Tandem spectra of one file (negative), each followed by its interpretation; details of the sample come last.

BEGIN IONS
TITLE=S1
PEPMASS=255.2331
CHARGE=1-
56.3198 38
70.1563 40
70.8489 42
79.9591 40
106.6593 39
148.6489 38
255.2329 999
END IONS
Ion formula C16H31O2-; adduct and structure open. A better scan would help confirm this. Observed at 9.9 min. Collision energy 77.

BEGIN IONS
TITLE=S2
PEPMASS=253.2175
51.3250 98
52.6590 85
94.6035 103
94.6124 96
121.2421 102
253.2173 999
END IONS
Ion formula C16H29O2-; adduct and structure open. A better scan would help confirm this. Observed at 9.9 min. Collision energy 77.

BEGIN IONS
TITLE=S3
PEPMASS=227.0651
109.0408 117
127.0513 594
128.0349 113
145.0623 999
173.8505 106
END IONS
Not annotated. Observed at 9.9 min. Collision energy 77.

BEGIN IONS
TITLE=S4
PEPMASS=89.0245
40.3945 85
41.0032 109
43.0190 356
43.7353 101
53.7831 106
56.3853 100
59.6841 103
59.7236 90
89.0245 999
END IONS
Ion formula C3H5O3-; adduct and structure open. Observed at 9.9 min. Collision energy 77.

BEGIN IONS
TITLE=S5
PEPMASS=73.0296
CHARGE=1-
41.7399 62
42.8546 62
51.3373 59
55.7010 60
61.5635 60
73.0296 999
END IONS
Best ion formula, uncertain: C3H5O2-. A better scan would help confirm this. Observed at 9.9 min. Collision energy 77.

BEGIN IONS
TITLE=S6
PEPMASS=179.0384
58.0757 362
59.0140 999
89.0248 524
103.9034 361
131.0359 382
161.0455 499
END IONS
Likely formula C6H12O4S ([M-H]-, ion C6H11O4S-). A better scan would help confirm this. Estimated probability 0.78. The spectrum may be mixed. Observed at 9.9 min. Collision energy 77.
Peak assignments: m/z 59.0140 C2H3O2-; m/z 89.0248 C3H5O3- loss of C3H6OS; m/z 131.0359 C5H7O4- loss of CH4S
Possible structures for C6H12O4S [M-H]- (probability): CC(O)(C=S)C(O)C(O)CO (21%); 3,4,5,6-tetrahydroxyhexane-2-thione, CC(=S)C(O)C(O)C(O)CO (5%); other (74%)

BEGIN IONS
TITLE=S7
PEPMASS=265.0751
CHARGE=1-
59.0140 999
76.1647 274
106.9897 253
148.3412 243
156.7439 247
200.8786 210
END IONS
Best ion formula, uncertain: C10H17O6S-. A better scan would help confirm this. Some main peaks are unassigned, so the spectrum may be mixed. Observed at 9.9 min. Collision energy 77.

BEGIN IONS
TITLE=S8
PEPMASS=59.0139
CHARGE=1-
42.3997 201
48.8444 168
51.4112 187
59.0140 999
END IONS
Ion formula C2H3O2-; adduct and structure open. A better scan would help confirm this. Observed at 9.9 min. Collision energy 77.

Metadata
Instrument: Thermo Orbitrap Exploris 240
Preparation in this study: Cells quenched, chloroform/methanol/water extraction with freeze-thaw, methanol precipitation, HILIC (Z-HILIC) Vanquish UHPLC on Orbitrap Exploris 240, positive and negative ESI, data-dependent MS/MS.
Run type: pooled QC
Run details: material: Bacterial cells
Title: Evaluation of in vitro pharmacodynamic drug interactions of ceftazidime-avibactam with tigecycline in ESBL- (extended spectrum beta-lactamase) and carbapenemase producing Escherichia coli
